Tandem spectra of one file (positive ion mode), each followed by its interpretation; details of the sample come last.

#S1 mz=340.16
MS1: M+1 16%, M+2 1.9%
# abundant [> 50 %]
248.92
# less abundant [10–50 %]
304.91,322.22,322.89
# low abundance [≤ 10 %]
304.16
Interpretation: Tentative composition C13H26NO9+. This spectrum alone may not be enough to confirm it. RT = 1089 s Collision energy 35.

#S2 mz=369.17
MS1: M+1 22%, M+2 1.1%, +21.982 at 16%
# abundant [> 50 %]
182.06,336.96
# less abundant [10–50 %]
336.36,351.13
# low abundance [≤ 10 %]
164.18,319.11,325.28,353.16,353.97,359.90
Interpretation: Tentative composition C17H25N2O7+. This spectrum alone may not be enough to confirm it. RT = 1093 s Collision energy 35.

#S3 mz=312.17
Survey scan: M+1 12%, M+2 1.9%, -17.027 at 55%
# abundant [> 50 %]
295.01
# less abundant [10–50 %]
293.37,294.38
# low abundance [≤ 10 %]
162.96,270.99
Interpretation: Tentative composition C12H26NO8+. This spectrum alone may not be enough to confirm it. RT = 1096 s Collision energy 35.

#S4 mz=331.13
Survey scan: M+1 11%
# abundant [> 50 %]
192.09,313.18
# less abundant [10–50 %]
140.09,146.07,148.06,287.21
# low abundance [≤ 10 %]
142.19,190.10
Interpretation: Tentative composition C17H19N2O5+. This spectrum alone may not be enough to confirm it. RT = 1100 s Collision energy 35.

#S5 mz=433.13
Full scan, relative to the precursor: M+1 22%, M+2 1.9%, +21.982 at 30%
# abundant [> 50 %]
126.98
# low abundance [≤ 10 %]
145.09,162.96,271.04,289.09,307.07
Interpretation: Tentative composition C18H25O12+. This spectrum alone may not be enough to confirm it. RT = 1101 s Collision energy 35.

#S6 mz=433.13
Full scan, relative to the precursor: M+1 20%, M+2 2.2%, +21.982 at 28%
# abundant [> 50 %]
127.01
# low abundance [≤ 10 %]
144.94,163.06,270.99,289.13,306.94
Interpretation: Tentative composition C18H25O12+. This spectrum alone may not be enough to confirm it. RT = 1103 s Collision energy 35.

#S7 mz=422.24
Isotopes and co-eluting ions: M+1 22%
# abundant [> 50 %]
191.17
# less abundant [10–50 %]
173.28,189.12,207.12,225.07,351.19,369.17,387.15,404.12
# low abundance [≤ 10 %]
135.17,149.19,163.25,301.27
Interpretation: Tentative composition C19H36NO9+. This spectrum alone may not be enough to confirm it. RT = 1103 s Collision energy 35.

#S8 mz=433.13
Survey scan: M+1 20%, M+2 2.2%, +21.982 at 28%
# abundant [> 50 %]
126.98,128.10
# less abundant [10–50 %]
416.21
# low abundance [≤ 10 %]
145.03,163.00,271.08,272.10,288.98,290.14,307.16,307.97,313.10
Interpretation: Tentative composition C18H25O12+. This spectrum alone may not be enough to confirm it. RT = 1104 s Collision energy 35.

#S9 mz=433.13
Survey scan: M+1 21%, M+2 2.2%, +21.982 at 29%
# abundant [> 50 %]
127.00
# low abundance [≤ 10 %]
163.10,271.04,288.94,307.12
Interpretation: Tentative composition C18H25O12+. This spectrum alone may not be enough to confirm it. RT = 1105 s Collision energy 35.

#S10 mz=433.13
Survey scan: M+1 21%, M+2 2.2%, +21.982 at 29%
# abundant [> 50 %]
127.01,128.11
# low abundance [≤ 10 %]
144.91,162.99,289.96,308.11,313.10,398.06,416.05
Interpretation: Tentative composition C18H25O12+. This spectrum alone may not be enough to confirm it. RT = 1105 s Collision energy 35.

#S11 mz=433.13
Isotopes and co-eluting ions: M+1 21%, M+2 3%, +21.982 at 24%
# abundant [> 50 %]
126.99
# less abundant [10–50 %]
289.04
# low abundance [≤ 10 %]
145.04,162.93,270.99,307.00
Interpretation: Tentative composition C18H25O12+. This spectrum alone may not be enough to confirm it. RT = 1106 s Collision energy 35.

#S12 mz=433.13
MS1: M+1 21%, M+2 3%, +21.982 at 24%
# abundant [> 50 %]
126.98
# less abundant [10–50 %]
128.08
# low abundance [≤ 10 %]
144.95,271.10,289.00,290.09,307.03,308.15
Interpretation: Tentative composition C18H25O12+. This spectrum alone may not be enough to confirm it. RT = 1107 s Collision energy 35.

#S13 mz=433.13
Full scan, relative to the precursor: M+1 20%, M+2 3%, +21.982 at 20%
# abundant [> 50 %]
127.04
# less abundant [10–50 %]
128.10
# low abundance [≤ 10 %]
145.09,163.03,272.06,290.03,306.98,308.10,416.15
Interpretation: Tentative composition C18H25O12+. This spectrum alone may not be enough to confirm it. RT = 1108 s Collision energy 35.

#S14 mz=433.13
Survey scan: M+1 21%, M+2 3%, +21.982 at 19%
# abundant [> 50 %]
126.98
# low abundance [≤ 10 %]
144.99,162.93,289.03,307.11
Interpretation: Tentative composition C18H25O12+. This spectrum alone may not be enough to confirm it. RT = 1109 s Collision energy 35.

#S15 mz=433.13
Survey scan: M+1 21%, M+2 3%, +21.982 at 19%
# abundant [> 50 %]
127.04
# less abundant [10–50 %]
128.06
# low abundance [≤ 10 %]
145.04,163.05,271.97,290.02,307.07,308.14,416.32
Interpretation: Tentative composition C18H25O12+. This spectrum alone may not be enough to confirm it. RT = 1110 s Collision energy 35.

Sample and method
Listed for the study as a whole: Medicago truncatula, blank sample
Acquired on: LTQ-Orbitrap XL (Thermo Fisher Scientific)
Run details: organism: Medicago truncatula; treatment: 34S-labeled; cultivar: Jemalong A17; tissue: shoot
Dataset: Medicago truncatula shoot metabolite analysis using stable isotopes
